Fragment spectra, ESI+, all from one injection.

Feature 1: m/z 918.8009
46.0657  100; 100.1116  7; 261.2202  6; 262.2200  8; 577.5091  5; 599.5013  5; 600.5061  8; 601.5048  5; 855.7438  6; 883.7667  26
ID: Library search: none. No confident formula. Neutral losses: H2O + NH3 to 883.7667. By mass alone: 100.1116 C6H14N+, 46.0657 C2H8N+.

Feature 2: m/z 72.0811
41.0397  13 <C3H5+>; 42.0345  75 <C2H4N+>; 44.0498  100 <C2H6N+>; 44.2862  7; 55.0544  9 <C4H7+>; 56.0494  18 <C3H6N+>; 56.3660  4; 57.0573  33; 70.0646  6; 72.0794  33 <precursor>
ID: Ion formula probably C4H10N+. (p = 0.64).

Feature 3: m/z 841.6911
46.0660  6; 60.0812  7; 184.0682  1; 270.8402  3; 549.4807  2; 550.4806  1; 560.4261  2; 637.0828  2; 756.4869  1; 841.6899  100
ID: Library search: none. No confident formula. By mass alone: 60.0812 C3H10N+, 46.0660 C2H8N+.

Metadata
Species: Homo sapiens
Mass spectrometer: 6545 Q-TOF LC/MS
Data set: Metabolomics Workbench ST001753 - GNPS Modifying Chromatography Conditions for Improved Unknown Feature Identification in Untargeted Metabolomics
